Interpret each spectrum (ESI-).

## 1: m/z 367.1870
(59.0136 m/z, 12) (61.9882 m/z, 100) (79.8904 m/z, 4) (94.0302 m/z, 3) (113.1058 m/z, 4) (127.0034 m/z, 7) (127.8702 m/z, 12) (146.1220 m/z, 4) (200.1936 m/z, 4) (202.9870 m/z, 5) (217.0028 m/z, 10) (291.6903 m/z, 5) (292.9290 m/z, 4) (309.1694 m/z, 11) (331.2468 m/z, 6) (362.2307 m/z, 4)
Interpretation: Small ions: 127.0034 C5H3O4-, 59.0136 C2H3O2-. Ranked ion formulas (unconfirmed): C18H27N2O6- (score 0.26, explains 38%). Collision energy 27.5.

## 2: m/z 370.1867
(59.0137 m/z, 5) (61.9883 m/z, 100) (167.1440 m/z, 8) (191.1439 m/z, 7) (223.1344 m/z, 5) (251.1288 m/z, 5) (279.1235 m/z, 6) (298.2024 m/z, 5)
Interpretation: Ranked ion formulas (unconfirmed): C18H28NO7- (score 0.86, explains 78%). Assuming C18H28NO7-: main product ions: 298.2024 C16H28NO4-, 279.1235 C15H19O5-, 251.1288 C14H19O4-, 223.1344 C13H19O3-, 191.1439 C13H19O-, 167.1440 C11H19O-, 59.0137 C2H3O2-. Collision energy 27.5.

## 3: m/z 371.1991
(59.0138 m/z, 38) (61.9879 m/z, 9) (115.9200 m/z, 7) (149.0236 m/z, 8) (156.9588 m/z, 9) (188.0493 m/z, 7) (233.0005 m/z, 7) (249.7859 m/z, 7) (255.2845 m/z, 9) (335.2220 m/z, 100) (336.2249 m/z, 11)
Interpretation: Losses from the precursor: HCl to 335.2220. Small ions: 59.0138 C2H3O2-. Collision energy 27.5.

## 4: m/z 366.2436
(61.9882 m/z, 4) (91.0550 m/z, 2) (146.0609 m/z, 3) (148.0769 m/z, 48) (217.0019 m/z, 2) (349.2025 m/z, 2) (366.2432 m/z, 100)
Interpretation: [M-H]- of C24H33NO2; best candidate, uncertain: N-benzyl-3-(3,5-ditert-butyl-4-hydroxyphenyl)propanamide, CC(C)(C)c1cc(CCC(=O)NCc2ccccc2)cc(C(C)(C)C)c1O. Collision energy 27.5.
Peaks:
  366.2432 C24H32NO2- (precursor)
  148.0769 C9H10NO-
  146.0609 C9H8NO-
Ranked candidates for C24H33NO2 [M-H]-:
  N-benzyl-3-(3,5-ditert-butyl-4-hydroxyphenyl)propanamide, CC(C)(C)c1cc(CCC(=O)NCc2ccccc2)cc(C(C)(C)C)c1O, p=0.70
  not listed, p=0.30

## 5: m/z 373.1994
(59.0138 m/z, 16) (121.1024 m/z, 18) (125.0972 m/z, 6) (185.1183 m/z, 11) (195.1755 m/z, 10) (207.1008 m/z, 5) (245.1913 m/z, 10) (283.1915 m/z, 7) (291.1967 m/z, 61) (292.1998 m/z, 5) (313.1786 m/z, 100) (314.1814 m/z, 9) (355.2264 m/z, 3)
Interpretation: Losses from the precursor: C2H4O2 to 313.1786. Small ions: 125.0972 C8H13O-, 121.1024 C9H13-, 59.0138 C2H3O2-. Collision energy 27.5.

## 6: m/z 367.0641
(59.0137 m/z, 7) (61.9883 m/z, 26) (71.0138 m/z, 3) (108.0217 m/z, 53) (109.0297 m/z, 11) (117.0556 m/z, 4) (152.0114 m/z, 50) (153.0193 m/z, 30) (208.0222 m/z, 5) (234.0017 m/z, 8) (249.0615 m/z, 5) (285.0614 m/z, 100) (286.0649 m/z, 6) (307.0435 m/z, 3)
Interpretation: Small ions: 109.0297 C6H5O2-, 59.0137 C2H3O2-. Collision energy 27.5.

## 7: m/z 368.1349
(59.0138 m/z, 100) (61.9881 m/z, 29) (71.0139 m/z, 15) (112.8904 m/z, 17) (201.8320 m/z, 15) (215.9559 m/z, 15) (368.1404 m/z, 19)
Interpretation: Ranked ion formulas (unconfirmed): C17H22NO8- (score 0.73, explains 62%). Assuming C17H22NO8-: peaks explained: 71.0139 C3H3O2-, 59.0138 C2H3O2-. Collision energy 27.5.

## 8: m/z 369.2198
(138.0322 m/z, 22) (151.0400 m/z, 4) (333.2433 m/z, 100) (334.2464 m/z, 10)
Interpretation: Ion C21H34ClO3-, likely [M+Cl]- of C21H34O3; structure open. Collision energy 27.5.
Peaks:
  333.2433 C21H33O3- (HCl lost)
  151.0400 C8H7O3-
  138.0322 C7H6O3-•

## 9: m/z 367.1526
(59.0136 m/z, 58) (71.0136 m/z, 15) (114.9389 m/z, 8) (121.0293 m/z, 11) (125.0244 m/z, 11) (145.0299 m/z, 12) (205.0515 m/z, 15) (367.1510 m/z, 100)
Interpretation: Small ions: 125.0244 C6H5O3-, 71.0136 C3H3O2-, 59.0136 C2H3O2-. Collision energy 27.5.

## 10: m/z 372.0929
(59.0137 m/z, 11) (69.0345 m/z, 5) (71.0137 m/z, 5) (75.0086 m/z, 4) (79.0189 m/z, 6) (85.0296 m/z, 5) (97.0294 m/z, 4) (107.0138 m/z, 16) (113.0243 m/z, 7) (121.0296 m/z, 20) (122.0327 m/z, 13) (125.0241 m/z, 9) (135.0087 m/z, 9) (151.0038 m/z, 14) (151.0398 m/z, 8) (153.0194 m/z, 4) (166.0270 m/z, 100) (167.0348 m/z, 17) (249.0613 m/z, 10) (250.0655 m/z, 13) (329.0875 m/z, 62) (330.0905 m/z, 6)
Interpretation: Losses from the precursor: HNCO to 329.0875. Ranked ion formulas (unconfirmed): C15H18NO10- (score 0.68, explains 87%). Top candidate: [M-H]- of C15H19NO10. Assuming C15H18NO10-: fragment formulas: 329.0875 C14H17O9-, 249.0613 C9H13O8-, 167.0348 C8H7O4-, 151.0398 C8H7O3-, 125.0241 C6H5O3-, 121.0296 C7H5O2-, 113.0243 C5H5O3-, 97.0294 C5H5O2-, 85.0296 C4H5O2-, 79.0189 C5H3O-, 75.0086 C2H3O3-, 71.0137 C3H3O2-, 69.0345 C4H5O-, 59.0137 C2H3O2-. Collision energy 27.5.

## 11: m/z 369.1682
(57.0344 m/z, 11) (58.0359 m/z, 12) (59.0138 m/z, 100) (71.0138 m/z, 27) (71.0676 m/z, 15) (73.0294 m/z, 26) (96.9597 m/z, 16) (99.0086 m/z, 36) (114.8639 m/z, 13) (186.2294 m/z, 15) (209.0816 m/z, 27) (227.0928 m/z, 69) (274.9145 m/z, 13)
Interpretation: Small ions: 99.0086 C4H3O3-, 73.0294 C3H5O2-, 71.0138 C3H3O2-, 59.0138 C2H3O2-, 57.0344 C3H5O-. Collision energy 27.5.

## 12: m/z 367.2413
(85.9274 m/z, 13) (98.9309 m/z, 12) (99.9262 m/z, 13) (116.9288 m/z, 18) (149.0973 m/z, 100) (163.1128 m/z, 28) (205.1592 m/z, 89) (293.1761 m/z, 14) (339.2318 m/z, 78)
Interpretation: Small ions: 163.1128 C11H15O-, 149.0973 C10H13O-. Collision energy 27.5.

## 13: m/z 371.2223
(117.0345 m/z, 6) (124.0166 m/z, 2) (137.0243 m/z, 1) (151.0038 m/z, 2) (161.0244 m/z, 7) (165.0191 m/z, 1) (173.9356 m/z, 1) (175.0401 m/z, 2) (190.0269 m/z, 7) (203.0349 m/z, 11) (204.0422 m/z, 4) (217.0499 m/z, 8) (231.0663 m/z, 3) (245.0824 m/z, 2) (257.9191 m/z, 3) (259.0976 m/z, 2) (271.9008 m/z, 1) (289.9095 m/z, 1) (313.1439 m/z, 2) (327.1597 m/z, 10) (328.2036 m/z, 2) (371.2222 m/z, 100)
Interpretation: Ion C23H31O4-, likely [M-H]- of C23H32O4; structure open. Collision energy 27.5.
Peaks:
  371.2222 C23H31O4- (precursor)
  328.2036 C21H28O3-•
  327.1597 C20H23O4- (C3H8 lost)
  313.1439 C19H21O4- (C4H10 lost)
  259.0976 C15H15O4- (C8H16 lost)
  245.0824 C14H13O4- (C9H18 lost)
  231.0663 C13H11O4- (C10H20 lost)
  217.0499 C12H9O4- (C11H22 lost)
  204.0422 C11H8O4-•
  203.0349 C11H7O4- (C12H24 lost)
  190.0269 C10H6O4-•
  175.0401 C10H7O3- (C13H24O lost)
  165.0191 C8H5O4-
  161.0244 C9H5O3-
  137.0243 C7H5O3-
  124.0166 C6H4O3-•
  117.0345 C8H5O-

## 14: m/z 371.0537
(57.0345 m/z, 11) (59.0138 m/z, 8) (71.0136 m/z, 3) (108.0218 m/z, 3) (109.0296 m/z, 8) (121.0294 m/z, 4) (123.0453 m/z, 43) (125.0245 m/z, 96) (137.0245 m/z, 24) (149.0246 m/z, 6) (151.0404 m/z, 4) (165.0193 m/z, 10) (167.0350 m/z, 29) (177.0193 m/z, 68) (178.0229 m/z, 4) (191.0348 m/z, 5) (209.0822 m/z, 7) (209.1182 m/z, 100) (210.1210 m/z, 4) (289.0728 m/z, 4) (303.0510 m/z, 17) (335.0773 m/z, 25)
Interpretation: Tentative composition C16H16ClO8-. Collision energy 27.5.
Peaks:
  335.0773 C16H15O8- (HCl lost)
  303.0510 C15H11O7- (CH5ClO lost)
  209.0822 C11H13O4- (C5H3ClO4 lost)
  191.0348 C10H7O4- (C6H9ClO4 lost)
  177.0193 C9H5O4- (C7H11ClO4 lost)
  167.0350 C8H7O4-
  165.0193 C8H5O4-
  151.0404 C8H7O3-
  149.0246 C8H5O3-
  137.0245 C7H5O3-
  125.0245 C6H5O3-
  123.0453 C7H7O2-
  121.0294 C7H5O2-
  109.0296 C6H5O2-
  59.0138 C2H3O2-
  57.0345 C3H5O-

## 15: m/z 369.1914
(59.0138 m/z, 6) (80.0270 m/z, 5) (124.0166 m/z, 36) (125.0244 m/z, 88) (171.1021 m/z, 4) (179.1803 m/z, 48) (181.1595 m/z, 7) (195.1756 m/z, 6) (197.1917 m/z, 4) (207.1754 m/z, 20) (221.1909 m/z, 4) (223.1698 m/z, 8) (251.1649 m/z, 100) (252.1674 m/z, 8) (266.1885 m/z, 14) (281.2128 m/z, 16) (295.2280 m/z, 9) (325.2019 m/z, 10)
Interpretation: Tentative composition C19H29O7-. Collision energy 27.5.
Peaks:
  325.2019 C18H29O5- (CO2 lost)
  281.2128 C17H29O3- (C2O4 lost)
  266.1885 C16H26O3-•
  251.1649 C15H23O3- (C4H6O4 lost)
  223.1698 C14H23O2- (C5H6O5 lost)
  207.1754 C14H23O- (C5H6O6 lost)
  197.1917 C13H25O- (C6H4O6 lost)
  195.1756 C13H23O- (C6H6O6 lost)
  181.1595 C12H21O- (C7H8O6 lost)
  179.1803 C13H23- (C6H6O7 lost)
  171.1021 C9H15O3- (C10H14O4 lost)
  125.0244 C6H5O3-
  124.0166 C6H4O3-•
  59.0138 C2H3O2-

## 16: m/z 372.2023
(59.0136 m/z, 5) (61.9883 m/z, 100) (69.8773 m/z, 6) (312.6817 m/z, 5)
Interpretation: Ranked ion formulas (unconfirmed): C18H30NO7- (score 0.67, explains 49%). Collision energy 27.5.

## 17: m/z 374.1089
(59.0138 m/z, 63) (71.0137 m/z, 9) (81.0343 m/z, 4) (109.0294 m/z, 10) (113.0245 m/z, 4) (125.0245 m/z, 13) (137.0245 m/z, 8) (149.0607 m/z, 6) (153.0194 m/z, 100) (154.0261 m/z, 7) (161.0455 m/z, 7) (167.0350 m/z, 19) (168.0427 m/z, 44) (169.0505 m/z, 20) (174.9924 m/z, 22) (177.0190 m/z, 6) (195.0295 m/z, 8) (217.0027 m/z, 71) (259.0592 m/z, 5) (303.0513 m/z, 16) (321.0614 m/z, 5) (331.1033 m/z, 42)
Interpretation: Tentative composition C15H20NO10-. Collision energy 27.5.
Peaks:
  331.1033 C14H19O9- (HNCO lost)
  321.0614 C15H13O8- (2 H2O + NH3 lost)
  303.0513 C15H11O7- (H9NO3 lost)
  195.0295 C9H7O5- (C6H13NO5 lost)
  177.0190 C9H5O4- (C6H15NO6 lost)
  169.0505 C8H9O4-
  168.0427 C8H8O4-•
  167.0350 C8H7O4-
  161.0455 C6H9O5-
  153.0194 C7H5O4-
  149.0607 C9H9O2-
  137.0245 C7H5O3-
  125.0245 C6H5O3-
  113.0245 C5H5O3-
  109.0294 C6H5O2-
  81.0343 C5H5O-
  71.0137 C3H3O2-
  59.0138 C2H3O2-

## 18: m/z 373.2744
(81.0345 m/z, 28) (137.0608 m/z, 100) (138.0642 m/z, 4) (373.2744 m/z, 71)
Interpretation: Ion C24H37O3-, likely [M-H]- of C24H38O3; structure open. Collision energy 27.5.
Peaks:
  373.2744 C24H37O3- (precursor)
  137.0608 C8H9O2-
  81.0345 C5H5O-

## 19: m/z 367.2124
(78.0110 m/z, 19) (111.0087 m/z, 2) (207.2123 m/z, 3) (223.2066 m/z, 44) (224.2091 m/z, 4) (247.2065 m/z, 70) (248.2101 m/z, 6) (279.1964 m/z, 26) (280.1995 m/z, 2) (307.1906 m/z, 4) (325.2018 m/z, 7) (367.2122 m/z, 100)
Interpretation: Tentative composition C20H31O6-. Collision energy 27.5.
Peaks:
  367.2122 C20H31O6- (precursor)
  325.2018 C18H29O5- (C2H2O lost)
  307.1906 C18H27O4- (C2H4O2 lost)
  279.1964 C17H27O3- (C3H4O3 lost)
  247.2065 C17H27O- (C3H4O5 lost)
  223.2066 C15H27O- (C5H4O5 lost)
  207.2123 C15H27- (C5H4O6 lost)

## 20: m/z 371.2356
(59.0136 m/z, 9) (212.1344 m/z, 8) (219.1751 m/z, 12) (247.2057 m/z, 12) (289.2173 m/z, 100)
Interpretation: Small ions: 59.0136 C2H3O2-. Ranked ion formulas (unconfirmed): C20H36O4P- (score 0.17, explains 85%). Collision energy 27.5.

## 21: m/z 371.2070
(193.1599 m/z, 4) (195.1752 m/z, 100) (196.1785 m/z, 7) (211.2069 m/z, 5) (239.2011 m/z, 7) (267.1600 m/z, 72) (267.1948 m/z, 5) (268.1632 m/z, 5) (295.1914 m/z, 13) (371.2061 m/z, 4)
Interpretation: Tentative composition C19H31O7-. Collision energy 27.5.
Peaks:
  371.2061 C19H31O7- (precursor)
  295.1914 C17H27O4- (C2H4O3 lost)
  267.1600 C15H23O4- (C4H8O3 lost)
  239.2011 C15H27O2- (C4H4O5 lost)
  211.2069 C14H27O- (C5H4O6 lost)
  195.1752 C13H23O- (C6H8O6 lost)
  193.1599 C13H21O- (C6H10O6 lost)

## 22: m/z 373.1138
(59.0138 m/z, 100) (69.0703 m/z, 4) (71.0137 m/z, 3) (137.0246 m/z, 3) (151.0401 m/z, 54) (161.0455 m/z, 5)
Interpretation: Tentatively COC(=O)c1ccccc1OC1OC(CO)C(O)C(O)C1O or a related isomer (C14H18O8, [M+CH3COO]-). Collision energy 27.5.
Peaks:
  161.0455 C6H9O5-
  151.0401 C8H7O3-
  69.0703 C5H9-
  59.0138 C2H3O2-
Ranked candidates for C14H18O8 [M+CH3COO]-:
  COC(=O)c1ccccc1OC1OC(CO)C(O)C(O)C1O, p=0.53
  not listed, p=0.47

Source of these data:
Organism listed for the study: Ardisia japonica
MS platform: Q Exactive
Data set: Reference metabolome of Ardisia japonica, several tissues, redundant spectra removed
